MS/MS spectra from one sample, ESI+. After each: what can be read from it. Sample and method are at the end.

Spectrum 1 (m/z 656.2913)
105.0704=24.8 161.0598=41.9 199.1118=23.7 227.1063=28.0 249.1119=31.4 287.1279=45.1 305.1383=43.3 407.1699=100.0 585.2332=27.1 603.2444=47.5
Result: Tentative composition C31H46NO14+. Energy setting: 27.5.
Fragment ions: 603.2444: C31H39O12+ (loss of 2 H2O + NH3); 585.2332: C31H37O11+ (loss of H9NO3); 407.1699: C21H27O8+; 305.1383: C17H21O5+; 287.1279: C17H19O4+; 249.1119: C14H17O4+; 227.1063: C15H15O2+; 199.1118: C14H15O+; 161.0598: C10H9O2+; 105.0704: C8H9+

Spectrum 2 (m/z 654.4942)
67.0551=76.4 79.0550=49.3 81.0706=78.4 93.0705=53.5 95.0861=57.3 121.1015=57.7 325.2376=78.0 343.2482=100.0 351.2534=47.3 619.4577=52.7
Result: Tentative composition C37H68NO8+. Energy setting: 27.5.
Fragment ions: 619.4577: C37H63O7+ (loss of H2O + NH3); 351.2534: C21H35O4+; 343.2482: C19H35O5+; 325.2376: C19H33O4+; 121.1015: C9H13+; 95.0861: C7H11+; 93.0705: C7H9+; 81.0706: C6H9+; 79.0550: C6H7+; 67.0551: C5H7+

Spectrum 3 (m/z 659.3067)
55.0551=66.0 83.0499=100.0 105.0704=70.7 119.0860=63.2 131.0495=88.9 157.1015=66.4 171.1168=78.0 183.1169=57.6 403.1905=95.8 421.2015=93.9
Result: Tentative composition C35H47O12+. Energy setting: 27.5.
Fragment ions: 421.2015: C26H29O5+; 403.1905: C26H27O4+; 183.1169: C14H15+; 171.1168: C13H15+; 157.1015: C12H13+; 131.0495: C9H7O+; 119.0860: C9H11+; 105.0704: C8H9+; 83.0499: C5H7O+; 55.0551: C4H7+

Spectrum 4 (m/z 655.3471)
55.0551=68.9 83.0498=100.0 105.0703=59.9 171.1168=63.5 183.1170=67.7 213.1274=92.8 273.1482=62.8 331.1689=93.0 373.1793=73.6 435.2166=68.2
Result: Low-mass fragments fit 171.1168 C13H15+, 105.0703 C8H9+, 83.0498 C5H7O+. Energy setting: 27.5.

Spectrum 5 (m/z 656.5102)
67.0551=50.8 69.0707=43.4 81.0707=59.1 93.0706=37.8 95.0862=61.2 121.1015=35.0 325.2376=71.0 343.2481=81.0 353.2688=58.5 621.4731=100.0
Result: Likely formula C37H66O8 ([M+NH4]+, ion C37H70NO8+). Likely class: Fatty Acyls. Energy setting: 27.5.
Fragment ions: 621.4731: C37H65O7+ (loss of H2O + NH3); 353.2688: C21H37O4+; 343.2481: C19H35O5+; 325.2376: C19H33O4+; 121.1015: C9H13+; 95.0862: C7H11+; 93.0706: C7H9+; 81.0707: C6H9+; 69.0707: C5H9+; 67.0551: C5H7+
Candidates for C37H66O8 [M+NH4]+, with the chance of each: Bullatalicin, CCCCCCCCCCC(O)C1CCC(C(O)CCC(O)C2CCC(CCCCCCCC(O)CC3=CC(C)OC3=O)O2)O1, p=0.14; CCCCCCCCCCC(O)C1CCC(C(O)CCC(O)C2CCC(CCCCCCCC3CC(CC(C)=O)C(=O)O3)O2)O1, p=0.03; not listed, p=0.83

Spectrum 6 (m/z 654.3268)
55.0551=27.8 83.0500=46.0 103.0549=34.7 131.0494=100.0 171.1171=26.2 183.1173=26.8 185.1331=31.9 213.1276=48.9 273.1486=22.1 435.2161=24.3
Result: Low-mass fragments fit 171.1171 C13H15+, 103.0549 C8H7+. Energy setting: 27.5.

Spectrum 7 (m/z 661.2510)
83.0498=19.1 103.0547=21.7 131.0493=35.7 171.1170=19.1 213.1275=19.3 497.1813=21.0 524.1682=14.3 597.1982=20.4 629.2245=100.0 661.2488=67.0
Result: Ranked ion formulas (unconfirmed): C33H41O14+ (score 0.17, explains 96%). Low-mass fragments fit 171.1170 C13H15+, 103.0547 C8H7+, 83.0498 C5H7O+. Energy setting: 27.5.

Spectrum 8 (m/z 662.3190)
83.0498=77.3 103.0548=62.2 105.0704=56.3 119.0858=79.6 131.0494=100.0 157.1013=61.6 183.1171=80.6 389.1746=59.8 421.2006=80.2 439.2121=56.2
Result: Low-mass fragments fit 157.1013 C12H13+, 119.0858 C9H11+, 105.0704 C8H9+, 103.0548 C8H7+, 83.0498 C5H7O+. Energy setting: 27.5.

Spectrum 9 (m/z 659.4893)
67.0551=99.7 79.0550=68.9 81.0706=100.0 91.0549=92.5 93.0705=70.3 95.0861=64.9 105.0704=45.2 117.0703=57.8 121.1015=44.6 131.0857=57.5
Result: Tentative composition C40H67O7+. Energy setting: 27.5.
Fragment ions: 131.0857: C10H11+; 121.1015: C9H13+; 117.0703: C9H9+; 105.0704: C8H9+; 95.0861: C7H11+; 93.0705: C7H9+; 91.0549: C7H7+; 81.0706: C6H9+; 79.0550: C6H7+; 67.0551: C5H7+

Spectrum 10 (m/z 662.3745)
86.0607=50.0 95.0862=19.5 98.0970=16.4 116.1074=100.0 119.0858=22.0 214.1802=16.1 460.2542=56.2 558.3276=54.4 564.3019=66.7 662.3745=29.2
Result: Ranked ion formulas (unconfirmed): C32H56NO13+ (score 0.87, explains 93%). If C32H56NO13+: fragments: 564.3019 C26H46NO12+, 558.3276 C28H48NO10+, 460.2542 C22H38NO9+, 214.1802 C12H24NO2+, 119.0858 C9H11+, 116.1074 C6H14NO+, 98.0970 C6H12N+, 95.0862 C7H11+, 86.0607 C4H8NO+. Energy setting: 27.5.

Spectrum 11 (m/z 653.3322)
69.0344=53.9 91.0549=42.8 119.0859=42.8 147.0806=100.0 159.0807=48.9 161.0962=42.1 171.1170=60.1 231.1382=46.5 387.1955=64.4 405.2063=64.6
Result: Tentatively CC=C(C)C(=O)OC1C2OCC3(C)C(OC(C)=O)CC(OC(=O)C(C)C)C(C)(C23)C2CC(=O)OC3CC(c4ccoc4)C(C)=C3C12C or a related isomer (C37H48O10, [M+H]+). Energy setting: 27.5.
Fragment ions: 405.2063: C26H29O4+; 387.1955: C26H27O3+; 231.1382: C15H19O2+; 171.1170: C13H15+; 161.0962: C11H13O+; 159.0807: C11H11O+; 147.0806: C10H11O+; 119.0859: C9H11+; 91.0549: C7H7+; 69.0344: C4H5O+
Candidates for C37H48O10 [M+H]+, with the chance of each: CC=C(C)C(=O)OC1C2OCC3(C)C(OC(C)=O)CC(OC(=O)C(C)C)C(C)(C23)C2CC(=O)OC3CC(c4ccoc4)C(C)=C3C12C, p=0.18; CC=C(C)C(=O)OC1C2OCC3(C)C(OC(=O)C(C)C)CC(OC(C)=O)C(C)(C23)C2CC(=O)OC3CC(c4ccoc4)C(C)=C3C12C, p=0.08; not listed, p=0.74

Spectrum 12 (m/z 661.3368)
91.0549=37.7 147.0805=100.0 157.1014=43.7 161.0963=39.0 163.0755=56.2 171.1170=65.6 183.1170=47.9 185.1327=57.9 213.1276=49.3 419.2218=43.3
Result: Ranked ion formulas (unconfirmed): C39H49O9+ (score 0.65, explains 100%). The first would be C39H48O9 as [M+H]+. If C39H49O9+: fragment formulas: 419.2218 C27H31O4+, 213.1276 C15H17O+, 185.1327 C14H17+, 183.1170 C14H15+, 171.1170 C13H15+, 163.0755 C10H11O2+, 161.0963 C11H13O+, 157.1014 C12H13+, 147.0805 C10H11O+, 91.0549 C7H7+. Energy setting: 27.5.

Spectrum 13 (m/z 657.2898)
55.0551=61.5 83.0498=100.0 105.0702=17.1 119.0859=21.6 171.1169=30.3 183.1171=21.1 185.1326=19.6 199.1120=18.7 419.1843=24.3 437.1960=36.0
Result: Likely formula C35H44O12 ([M+H]+, ion C35H45O12+). Energy setting: 27.5.
Fragment ions: 437.1960: C26H29O6+; 199.1120: C14H15O+; 185.1326: C14H17+; 183.1171: C14H15+; 171.1169: C13H15+; 119.0859: C9H11+; 105.0702: C8H9+; 83.0498: C5H7O+; 55.0551: C4H7+

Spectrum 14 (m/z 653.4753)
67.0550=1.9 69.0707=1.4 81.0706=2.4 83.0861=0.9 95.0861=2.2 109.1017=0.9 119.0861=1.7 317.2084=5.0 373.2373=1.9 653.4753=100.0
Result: Tentative composition C39H66NaO6+. Likely class: Glycerolipids. Energy setting: 27.5.
Fragment ions: 653.4753: C39H66NaO6+ precursor; 373.2373: C23H33O4+; 119.0861: C9H11+; 109.1017: C8H13+; 95.0861: C7H11+; 83.0861: C6H11+; 81.0706: C6H9+; 69.0707: C5H9+; 67.0550: C5H7+

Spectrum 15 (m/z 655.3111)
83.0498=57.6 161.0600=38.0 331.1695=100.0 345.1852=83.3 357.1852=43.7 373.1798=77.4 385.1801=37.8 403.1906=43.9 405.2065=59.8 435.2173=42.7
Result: Tentative composition C36H47O11+. Energy setting: 27.5.
Fragment ions: 435.2173: C27H31O5+; 405.2065: C26H29O4+; 403.1906: C26H27O4+; 385.1801: C26H25O3+; 373.1798: C25H25O3+; 357.1852: C25H25O2+; 345.1852: C24H25O2+; 331.1695: C23H23O2+; 161.0600: C10H9O2+; 83.0498: C5H7O+

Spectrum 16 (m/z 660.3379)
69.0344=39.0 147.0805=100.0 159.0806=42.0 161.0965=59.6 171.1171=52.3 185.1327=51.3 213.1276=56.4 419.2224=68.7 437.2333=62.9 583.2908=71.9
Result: Tentative composition C35H50NO11+. Energy setting: 27.5.
Fragment ions: 583.2908: C33H43O9+ (loss of C2H7NO2); 437.2333: C27H33O5+; 419.2224: C27H31O4+; 213.1276: C15H17O+; 185.1327: C14H17+; 171.1171: C13H15+; 161.0965: C11H13O+; 159.0806: C11H11O+; 147.0805: C10H11O+; 69.0344: C4H5O+

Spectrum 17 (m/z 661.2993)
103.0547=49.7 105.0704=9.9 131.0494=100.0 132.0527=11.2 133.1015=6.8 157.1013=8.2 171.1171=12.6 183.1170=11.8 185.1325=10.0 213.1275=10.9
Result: Likely formula C38H44O10 ([M+H]+, ion C38H45O10+). Energy setting: 27.5.
Fragment ions: 213.1275: C15H17O+; 185.1325: C14H17+; 183.1170: C14H15+; 171.1171: C13H15+; 157.1013: C12H13+; 133.1015: C10H13+; 131.0494: C9H7O+; 105.0704: C8H9+; 103.0547: C8H7+

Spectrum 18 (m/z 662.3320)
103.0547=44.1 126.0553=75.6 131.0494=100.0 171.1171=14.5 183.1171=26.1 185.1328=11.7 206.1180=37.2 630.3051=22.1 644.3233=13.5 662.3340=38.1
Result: Tentative composition C38H48NO9+. Energy setting: 27.5.
Fragment ions: 662.3340: C38H48NO9+ precursor; 644.3233: C38H46NO8+ (loss of H2O); 206.1180: C12H16NO2+; 185.1328: C14H17+; 183.1171: C14H15+; 171.1171: C13H15+; 131.0494: C9H7O+; 126.0553: C6H8NO2+; 103.0547: C8H7+

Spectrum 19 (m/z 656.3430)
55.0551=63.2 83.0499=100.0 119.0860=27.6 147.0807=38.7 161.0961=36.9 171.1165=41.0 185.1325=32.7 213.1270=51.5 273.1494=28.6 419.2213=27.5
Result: Tentative composition C36H50NO10+. Energy setting: 27.5.
Fragment ions: 273.1494: C17H21O3+; 213.1270: C15H17O+; 185.1325: C14H17+; 171.1165: C13H15+; 161.0961: C11H13O+; 147.0807: C10H11O+; 119.0860: C9H11+; 83.0499: C5H7O+; 55.0551: C4H7+

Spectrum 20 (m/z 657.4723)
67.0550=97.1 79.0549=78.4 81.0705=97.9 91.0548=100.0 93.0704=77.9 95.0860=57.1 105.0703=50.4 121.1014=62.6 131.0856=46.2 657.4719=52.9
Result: Low-mass fragments fit 131.0856 C10H11+, 121.1014 C9H13+, 105.0703 C8H9+, 95.0860 C7H11+, 93.0704 C7H9+, 91.0548 C7H7+, 81.0705 C6H9+, 79.0549 C6H7+. Commonly read as 91.0548 (benzyl or tropylium), though other structures fit. Energy setting: 27.5.

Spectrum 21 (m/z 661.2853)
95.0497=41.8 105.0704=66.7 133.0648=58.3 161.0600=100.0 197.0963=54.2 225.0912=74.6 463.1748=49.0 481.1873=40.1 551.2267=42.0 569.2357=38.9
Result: Tentative composition C34H45O13+. Energy setting: 27.5.
Fragment ions: 481.1873: C27H29O8+ (loss of C7H16O5); 225.0912: C15H13O2+; 197.0963: C14H13O+; 161.0600: C10H9O2+; 133.0648: C9H9O+; 105.0704: C8H9+; 95.0497: C6H7O+

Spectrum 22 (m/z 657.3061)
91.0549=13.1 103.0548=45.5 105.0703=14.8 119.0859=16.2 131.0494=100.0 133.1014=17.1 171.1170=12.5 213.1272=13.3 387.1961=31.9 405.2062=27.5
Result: Tentative composition C39H45O9+. Energy setting: 27.5.
Fragment ions: 405.2062: C26H29O4+; 387.1961: C26H27O3+; 213.1272: C15H17O+; 171.1170: C13H15+; 133.1014: C10H13+; 131.0494: C9H7O+; 119.0859: C9H11+; 105.0703: C8H9+; 103.0548: C8H7+; 91.0549: C7H7+

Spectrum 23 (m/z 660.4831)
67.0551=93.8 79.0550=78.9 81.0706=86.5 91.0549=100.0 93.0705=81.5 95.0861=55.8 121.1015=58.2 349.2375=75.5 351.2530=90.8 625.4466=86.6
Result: Tentative composition C39H66NO7+. Energy setting: 27.5.
Fragment ions: 625.4466: C39H61O6+ (loss of H2O + NH3); 351.2530: C21H35O4+; 349.2375: C21H33O4+; 121.1015: C9H13+; 95.0861: C7H11+; 93.0705: C7H9+; 91.0549: C7H7+; 81.0706: C6H9+; 79.0550: C6H7+; 67.0551: C5H7+

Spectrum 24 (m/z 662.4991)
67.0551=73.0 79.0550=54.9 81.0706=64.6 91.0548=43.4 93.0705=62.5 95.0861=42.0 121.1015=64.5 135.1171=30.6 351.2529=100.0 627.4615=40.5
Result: Tentative composition C39H68NO7+. Energy setting: 27.5.
Fragment ions: 351.2529: C21H35O4+; 135.1171: C10H15+; 121.1015: C9H13+; 95.0861: C7H11+; 93.0705: C7H9+; 91.0548: C7H7+; 81.0706: C6H9+; 79.0550: C6H7+; 67.0551: C5H7+

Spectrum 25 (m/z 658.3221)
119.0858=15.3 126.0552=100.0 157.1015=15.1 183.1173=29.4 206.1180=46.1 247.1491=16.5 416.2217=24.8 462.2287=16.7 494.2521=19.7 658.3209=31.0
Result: Tentative composition C35H48NO11+. Energy setting: 27.5.
Fragment ions: 658.3209: C35H48NO11+ precursor; 494.2521: C26H38O9+•; 462.2287: C28H32NO5+ (loss of C7H16O6); 416.2217: C24H32O6+•; 247.1491: C19H19+; 206.1180: C12H16NO2+; 183.1173: C14H15+; 157.1015: C12H13+; 126.0552: C6H8NO2+; 119.0858: C9H11+

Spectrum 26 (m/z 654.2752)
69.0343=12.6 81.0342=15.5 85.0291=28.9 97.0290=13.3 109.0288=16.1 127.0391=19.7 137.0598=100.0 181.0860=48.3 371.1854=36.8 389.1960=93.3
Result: Tentative composition C31H44NO14+. Energy setting: 27.5.
Fragment ions: 389.1960: C22H29O6+; 371.1854: C22H27O5+; 181.0860: C10H13O3+; 137.0598: C8H9O2+; 127.0391: C6H7O3+; 109.0288: C6H5O2+; 97.0290: C5H5O2+; 85.0291: C4H5O2+; 81.0342: C5H5O+; 69.0343: C4H5O+

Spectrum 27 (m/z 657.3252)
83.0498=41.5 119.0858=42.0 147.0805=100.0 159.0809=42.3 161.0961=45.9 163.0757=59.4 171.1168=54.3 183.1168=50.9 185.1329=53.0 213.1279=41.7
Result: Ranked ion formulas (unconfirmed): C36H49O11+ (score 0.10, explains 92%). Low-mass fragments fit 171.1168 C13H15+, 161.0961 C11H13O+, 147.0805 C10H11O+, 119.0858 C9H11+, 83.0498 C5H7O+. Energy setting: 27.5.

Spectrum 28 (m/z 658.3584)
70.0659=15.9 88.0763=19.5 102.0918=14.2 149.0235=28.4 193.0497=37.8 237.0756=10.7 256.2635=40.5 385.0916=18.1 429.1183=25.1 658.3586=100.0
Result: Low-mass fragments fit 102.0918 C5H12NO+, 88.0763 C4H10NO+. Energy setting: 27.5.

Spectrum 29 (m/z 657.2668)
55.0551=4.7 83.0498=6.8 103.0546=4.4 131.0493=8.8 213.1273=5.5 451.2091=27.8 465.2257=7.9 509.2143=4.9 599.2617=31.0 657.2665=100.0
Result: Low-mass fragments fit 103.0546 C8H7+, 83.0498 C5H7O+. Energy setting: 27.5.

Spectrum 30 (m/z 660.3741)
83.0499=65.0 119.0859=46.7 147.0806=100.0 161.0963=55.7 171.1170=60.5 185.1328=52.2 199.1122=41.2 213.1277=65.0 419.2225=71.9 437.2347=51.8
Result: Tentative composition C36H54NO10+. Energy setting: 27.5.
Fragment ions: 437.2347: C27H33O5+; 213.1277: C15H17O+; 199.1122: C14H15O+; 185.1328: C14H17+; 171.1170: C13H15+; 161.0963: C11H13O+; 147.0806: C10H11O+; 119.0859: C9H11+; 83.0499: C5H7O+

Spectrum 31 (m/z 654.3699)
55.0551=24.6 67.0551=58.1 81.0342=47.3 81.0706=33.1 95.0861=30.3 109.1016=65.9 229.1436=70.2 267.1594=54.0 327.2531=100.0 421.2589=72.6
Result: Ranked ion formulas (unconfirmed): C30H56NO14+ (score 0.65, explains 75%). The first would be C30H52O14 as [M+NH4]+. If C30H56NO14+: main product ions: 327.2531 C19H35O4+, 267.1594 C15H23O4+, 229.1436 C12H21O4+, 109.1016 C8H13+, 95.0861 C7H11+, 81.0706 C6H9+, 81.0342 C5H5O+, 67.0551 C5H7+, 55.0551 C4H7+. Energy setting: 27.5.

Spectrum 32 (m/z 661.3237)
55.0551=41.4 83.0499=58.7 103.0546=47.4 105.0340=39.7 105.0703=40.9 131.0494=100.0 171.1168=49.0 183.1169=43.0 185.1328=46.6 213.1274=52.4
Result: Ranked ion formulas (unconfirmed): C35H49O12+ (score 0.14, explains 87%). Low-mass fragments fit 171.1168 C13H15+, 105.0703 C8H9+, 103.0546 C8H7+, 83.0499 C5H7O+. Energy setting: 27.5.

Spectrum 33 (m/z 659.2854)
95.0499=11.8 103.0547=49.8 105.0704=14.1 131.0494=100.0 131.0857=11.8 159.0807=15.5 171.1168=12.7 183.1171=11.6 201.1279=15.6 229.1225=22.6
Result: Ranked ion formulas (unconfirmed): C38H43O10+ (score 0.68, explains 100%). The first would be C38H42O10 as [M+H]+. If C38H43O10+: fragments: 229.1225 C15H17O2+, 201.1279 C14H17O+, 183.1171 C14H15+, 171.1168 C13H15+, 159.0807 C11H11O+, 131.0857 C10H11+, 131.0494 C9H7O+, 105.0704 C8H9+, 103.0547 C8H7+, 95.0499 C6H7O+. Energy setting: 27.5.

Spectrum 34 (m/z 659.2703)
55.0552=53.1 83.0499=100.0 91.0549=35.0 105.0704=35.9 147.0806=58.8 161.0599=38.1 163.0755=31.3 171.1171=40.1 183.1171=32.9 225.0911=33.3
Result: Likely formula C34H42O13 ([M+H]+, ion C34H43O13+). Energy setting: 27.5.
Fragment ions: 225.0911: C15H13O2+; 183.1171: C14H15+; 171.1171: C13H15+; 163.0755: C10H11O2+; 161.0599: C10H9O2+; 147.0806: C10H11O+; 105.0704: C8H9+; 91.0549: C7H7+; 83.0499: C5H7O+; 55.0552: C4H7+

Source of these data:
Study organism: Melia azedarach
Mass spectrometer: Q Exactive
Title: Reference metabolome of Melia azedarach, several tissues, redundant spectra removed
